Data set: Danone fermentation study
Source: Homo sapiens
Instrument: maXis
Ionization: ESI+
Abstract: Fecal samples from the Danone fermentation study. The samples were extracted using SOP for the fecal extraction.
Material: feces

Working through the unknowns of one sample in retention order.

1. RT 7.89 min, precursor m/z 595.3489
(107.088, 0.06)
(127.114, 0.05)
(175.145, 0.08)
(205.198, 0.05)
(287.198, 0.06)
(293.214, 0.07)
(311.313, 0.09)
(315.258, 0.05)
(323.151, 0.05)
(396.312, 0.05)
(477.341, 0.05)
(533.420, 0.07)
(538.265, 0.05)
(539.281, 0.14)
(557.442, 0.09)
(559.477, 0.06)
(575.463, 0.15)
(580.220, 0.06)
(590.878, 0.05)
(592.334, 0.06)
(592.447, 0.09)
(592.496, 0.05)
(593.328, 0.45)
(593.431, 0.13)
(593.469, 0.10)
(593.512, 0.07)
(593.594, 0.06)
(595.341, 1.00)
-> Best ion formula, uncertain: C30H52NaO10+. Another ion of the same compound would help confirm this.

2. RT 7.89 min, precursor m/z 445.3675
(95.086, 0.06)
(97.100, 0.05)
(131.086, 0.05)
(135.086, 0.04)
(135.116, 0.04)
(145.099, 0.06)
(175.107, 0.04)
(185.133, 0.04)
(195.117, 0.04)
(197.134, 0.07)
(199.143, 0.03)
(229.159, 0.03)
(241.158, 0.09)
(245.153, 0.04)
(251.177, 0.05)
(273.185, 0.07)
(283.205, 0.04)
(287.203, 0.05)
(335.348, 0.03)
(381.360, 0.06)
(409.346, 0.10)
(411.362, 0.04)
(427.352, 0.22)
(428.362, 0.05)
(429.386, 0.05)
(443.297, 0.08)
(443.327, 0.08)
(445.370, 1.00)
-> Mass differences fit 2 H2O to 409.346. By mass alone: 97.100 C7H13+, 95.086 C7H11+.

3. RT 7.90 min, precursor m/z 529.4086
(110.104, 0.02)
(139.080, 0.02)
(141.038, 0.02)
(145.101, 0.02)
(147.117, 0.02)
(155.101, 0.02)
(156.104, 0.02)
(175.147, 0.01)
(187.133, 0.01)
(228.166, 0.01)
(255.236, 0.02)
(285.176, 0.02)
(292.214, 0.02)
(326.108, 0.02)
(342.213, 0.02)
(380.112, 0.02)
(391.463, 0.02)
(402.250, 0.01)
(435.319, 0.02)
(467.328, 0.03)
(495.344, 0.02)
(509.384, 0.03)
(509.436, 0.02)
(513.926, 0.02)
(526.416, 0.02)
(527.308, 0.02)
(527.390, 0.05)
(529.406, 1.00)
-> By mass alone: 147.117 C11H15+, 145.101 C11H13+.

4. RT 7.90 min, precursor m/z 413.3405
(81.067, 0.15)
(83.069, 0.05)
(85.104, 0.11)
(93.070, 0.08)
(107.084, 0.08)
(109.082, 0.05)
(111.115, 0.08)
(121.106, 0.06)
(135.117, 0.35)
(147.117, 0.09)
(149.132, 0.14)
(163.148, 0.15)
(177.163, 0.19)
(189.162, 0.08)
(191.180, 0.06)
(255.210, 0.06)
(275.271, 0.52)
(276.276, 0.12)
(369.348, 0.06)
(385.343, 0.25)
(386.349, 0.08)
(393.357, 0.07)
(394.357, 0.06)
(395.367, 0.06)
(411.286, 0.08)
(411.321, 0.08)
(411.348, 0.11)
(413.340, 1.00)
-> Mass differences fit CO to 385.343, CO2 to 369.348. Best ion formula, uncertain: C28H45O2+. Confidence 0.59.

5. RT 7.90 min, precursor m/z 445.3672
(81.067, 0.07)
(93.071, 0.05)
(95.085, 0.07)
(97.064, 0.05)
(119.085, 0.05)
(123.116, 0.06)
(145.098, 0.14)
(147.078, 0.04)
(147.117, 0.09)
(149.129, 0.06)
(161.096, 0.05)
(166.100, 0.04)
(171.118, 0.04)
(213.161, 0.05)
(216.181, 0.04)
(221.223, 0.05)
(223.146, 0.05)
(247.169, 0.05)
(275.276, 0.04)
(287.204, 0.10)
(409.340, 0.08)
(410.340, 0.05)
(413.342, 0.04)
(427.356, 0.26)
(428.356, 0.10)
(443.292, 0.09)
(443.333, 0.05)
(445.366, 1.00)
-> Mass differences fit H2O to 427.356, CH4O to 413.342. Ion formula C29H49O3+; adduct and structure open.

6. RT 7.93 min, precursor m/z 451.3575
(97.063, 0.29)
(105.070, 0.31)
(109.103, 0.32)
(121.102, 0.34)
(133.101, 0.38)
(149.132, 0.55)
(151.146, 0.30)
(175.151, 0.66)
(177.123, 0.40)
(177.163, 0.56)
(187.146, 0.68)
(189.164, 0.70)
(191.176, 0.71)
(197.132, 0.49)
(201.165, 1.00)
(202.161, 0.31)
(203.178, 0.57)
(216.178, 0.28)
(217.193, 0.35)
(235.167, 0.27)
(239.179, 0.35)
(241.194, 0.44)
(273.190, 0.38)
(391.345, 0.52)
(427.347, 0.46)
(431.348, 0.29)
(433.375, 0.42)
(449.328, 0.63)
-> By mass alone: 149.132 C11H17+, 133.101 C10H13+, 105.070 C8H9+.

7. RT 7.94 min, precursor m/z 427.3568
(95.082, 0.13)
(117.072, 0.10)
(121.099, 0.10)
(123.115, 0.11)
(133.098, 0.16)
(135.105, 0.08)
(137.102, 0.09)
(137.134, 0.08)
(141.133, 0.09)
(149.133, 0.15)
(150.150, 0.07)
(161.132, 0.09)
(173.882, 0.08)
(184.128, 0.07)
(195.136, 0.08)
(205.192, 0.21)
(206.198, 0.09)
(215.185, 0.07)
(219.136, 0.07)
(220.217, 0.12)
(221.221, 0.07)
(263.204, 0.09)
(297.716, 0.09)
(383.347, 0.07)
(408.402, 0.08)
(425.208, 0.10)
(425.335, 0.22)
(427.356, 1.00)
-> Best ion formula, uncertain: C29H47O2+.

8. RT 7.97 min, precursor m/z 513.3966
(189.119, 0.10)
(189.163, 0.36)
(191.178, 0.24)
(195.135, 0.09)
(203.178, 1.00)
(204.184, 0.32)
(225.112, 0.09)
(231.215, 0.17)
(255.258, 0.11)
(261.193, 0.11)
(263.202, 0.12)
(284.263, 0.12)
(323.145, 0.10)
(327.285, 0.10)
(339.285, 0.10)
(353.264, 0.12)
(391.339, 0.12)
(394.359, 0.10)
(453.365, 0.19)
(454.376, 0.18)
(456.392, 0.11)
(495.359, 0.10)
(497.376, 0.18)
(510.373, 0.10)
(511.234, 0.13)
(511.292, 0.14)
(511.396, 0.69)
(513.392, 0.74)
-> Ion formula C33H53O4+; adduct and structure open. A better scan would help confirm this.

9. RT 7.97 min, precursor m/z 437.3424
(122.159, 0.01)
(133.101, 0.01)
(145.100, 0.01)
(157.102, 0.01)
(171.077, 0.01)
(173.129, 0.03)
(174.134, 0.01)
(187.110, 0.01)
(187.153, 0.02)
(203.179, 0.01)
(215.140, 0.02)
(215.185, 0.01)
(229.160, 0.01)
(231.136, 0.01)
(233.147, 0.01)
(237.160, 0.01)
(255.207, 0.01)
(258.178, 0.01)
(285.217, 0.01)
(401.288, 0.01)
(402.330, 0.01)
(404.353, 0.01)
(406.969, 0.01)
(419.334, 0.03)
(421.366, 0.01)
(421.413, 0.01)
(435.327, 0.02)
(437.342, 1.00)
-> Best ion formula, uncertain: C30H45O2+. A better scan would help confirm this.

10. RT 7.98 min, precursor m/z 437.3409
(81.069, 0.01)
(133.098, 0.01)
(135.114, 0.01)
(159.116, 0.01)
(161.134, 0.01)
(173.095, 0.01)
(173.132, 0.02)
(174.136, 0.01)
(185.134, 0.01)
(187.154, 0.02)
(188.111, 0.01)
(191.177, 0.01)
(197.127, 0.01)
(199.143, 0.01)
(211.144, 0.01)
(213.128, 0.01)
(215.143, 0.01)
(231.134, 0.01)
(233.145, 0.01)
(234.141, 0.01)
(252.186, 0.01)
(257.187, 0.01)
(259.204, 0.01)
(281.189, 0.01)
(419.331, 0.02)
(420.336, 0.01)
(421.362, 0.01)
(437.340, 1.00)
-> Mass differences fit H2O to 419.331. Best ion formula, uncertain: C30H45O2+.

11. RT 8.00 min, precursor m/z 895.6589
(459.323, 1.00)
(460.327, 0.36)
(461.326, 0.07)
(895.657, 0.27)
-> Best ion formula, uncertain: C60H88NaO4+. Confidence 0.53.

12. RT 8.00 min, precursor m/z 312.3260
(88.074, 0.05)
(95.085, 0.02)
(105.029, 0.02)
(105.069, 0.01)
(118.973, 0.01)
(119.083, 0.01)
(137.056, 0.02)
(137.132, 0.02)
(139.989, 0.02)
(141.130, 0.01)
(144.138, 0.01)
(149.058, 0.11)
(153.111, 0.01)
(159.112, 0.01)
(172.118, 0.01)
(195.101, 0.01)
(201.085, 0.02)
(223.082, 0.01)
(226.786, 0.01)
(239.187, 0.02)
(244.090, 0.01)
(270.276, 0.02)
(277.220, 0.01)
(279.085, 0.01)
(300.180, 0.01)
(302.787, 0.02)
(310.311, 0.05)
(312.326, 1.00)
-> Best ion formula, uncertain: C20H42NO+.

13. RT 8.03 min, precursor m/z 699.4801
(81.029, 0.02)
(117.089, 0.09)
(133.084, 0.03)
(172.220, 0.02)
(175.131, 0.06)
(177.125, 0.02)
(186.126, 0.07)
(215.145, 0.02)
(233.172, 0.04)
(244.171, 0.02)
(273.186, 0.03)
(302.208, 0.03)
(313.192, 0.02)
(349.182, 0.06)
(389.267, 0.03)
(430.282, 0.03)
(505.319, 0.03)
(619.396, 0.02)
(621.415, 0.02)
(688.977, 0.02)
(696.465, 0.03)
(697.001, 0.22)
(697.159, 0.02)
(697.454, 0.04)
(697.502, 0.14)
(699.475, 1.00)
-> Best ion formula, uncertain: C40H68NaO8+. Another ion of the same compound would help confirm this.

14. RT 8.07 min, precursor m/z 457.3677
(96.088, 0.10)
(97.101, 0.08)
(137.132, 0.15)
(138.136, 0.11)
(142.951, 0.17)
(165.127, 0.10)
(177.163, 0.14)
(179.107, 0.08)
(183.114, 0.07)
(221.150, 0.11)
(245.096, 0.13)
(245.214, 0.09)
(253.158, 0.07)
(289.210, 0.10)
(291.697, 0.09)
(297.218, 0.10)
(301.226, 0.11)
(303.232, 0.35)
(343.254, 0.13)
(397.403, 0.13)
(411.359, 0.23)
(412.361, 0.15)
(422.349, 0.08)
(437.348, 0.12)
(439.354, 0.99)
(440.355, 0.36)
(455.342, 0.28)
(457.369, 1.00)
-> Mass differences fit H2O to 439.354. Ion formula C30H49O3+; adduct and structure open.

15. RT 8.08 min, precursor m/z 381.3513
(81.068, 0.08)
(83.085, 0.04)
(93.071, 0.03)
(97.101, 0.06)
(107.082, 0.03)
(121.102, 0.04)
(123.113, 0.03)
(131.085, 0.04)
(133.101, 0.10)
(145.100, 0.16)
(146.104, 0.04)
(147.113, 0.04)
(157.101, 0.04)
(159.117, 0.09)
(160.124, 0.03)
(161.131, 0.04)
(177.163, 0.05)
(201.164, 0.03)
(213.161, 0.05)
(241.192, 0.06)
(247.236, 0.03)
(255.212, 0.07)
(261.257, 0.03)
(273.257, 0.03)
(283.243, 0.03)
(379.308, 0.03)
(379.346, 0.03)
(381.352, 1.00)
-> Ion C28H45+, likely [M+H-2H2O]+ of C28H48O2; structure open. Likely class: Steroids and steroid derivatives. Confidence 0.78.
Possible structures for C28H48O2 [M+H-2H2O]+ (probability): CC(C)C(C)CCC(C)C1CCC2C3C(O)C=C4CC(O)CCC4(C)C3CCC12C 10%; something else 90%

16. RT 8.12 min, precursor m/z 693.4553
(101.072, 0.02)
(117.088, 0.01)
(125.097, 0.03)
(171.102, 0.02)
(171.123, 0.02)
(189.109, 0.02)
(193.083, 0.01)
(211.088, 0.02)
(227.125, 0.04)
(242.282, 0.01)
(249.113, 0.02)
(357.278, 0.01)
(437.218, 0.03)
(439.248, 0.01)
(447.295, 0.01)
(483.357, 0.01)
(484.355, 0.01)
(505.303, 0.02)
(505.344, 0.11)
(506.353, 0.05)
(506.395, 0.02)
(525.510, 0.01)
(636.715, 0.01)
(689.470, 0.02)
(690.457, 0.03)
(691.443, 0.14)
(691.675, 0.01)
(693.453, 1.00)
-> Ion formula C37H66NaO10+; adduct and structure open. A better scan would help confirm this.

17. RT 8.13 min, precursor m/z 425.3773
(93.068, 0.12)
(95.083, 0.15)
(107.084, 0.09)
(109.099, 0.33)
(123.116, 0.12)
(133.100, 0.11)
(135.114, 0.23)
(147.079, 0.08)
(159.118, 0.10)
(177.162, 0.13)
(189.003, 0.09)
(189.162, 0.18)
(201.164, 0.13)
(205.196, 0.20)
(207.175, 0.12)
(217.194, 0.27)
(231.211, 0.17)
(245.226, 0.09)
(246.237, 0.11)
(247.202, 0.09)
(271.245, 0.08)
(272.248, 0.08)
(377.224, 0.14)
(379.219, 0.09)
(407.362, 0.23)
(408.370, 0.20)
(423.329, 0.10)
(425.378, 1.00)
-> Ion formula C30H49O+; adduct and structure open. A better scan would help confirm this.

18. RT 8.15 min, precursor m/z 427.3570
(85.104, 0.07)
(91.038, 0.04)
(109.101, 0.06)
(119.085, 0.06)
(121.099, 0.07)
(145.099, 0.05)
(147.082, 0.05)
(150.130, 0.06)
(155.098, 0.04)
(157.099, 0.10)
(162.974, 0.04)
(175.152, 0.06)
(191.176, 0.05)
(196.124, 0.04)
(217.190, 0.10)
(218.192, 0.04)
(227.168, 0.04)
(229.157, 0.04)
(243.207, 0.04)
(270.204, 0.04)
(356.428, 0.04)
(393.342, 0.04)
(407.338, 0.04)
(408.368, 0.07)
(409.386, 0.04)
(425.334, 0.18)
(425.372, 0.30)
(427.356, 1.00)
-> Best ion formula, uncertain: C29H47O2+. A better scan would help confirm this.

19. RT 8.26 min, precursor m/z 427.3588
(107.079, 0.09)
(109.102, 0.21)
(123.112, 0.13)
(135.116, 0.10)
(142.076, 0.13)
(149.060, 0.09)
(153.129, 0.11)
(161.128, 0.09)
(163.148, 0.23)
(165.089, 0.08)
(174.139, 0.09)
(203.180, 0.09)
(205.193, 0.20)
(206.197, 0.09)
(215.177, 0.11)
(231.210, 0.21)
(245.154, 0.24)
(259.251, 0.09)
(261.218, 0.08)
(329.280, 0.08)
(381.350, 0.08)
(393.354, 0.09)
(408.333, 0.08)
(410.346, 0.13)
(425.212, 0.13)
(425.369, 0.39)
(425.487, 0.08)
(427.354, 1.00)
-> Mass differences fit CH2O2 to 381.350. Ion formula C29H47O2+; adduct and structure open. A better scan would help confirm this.
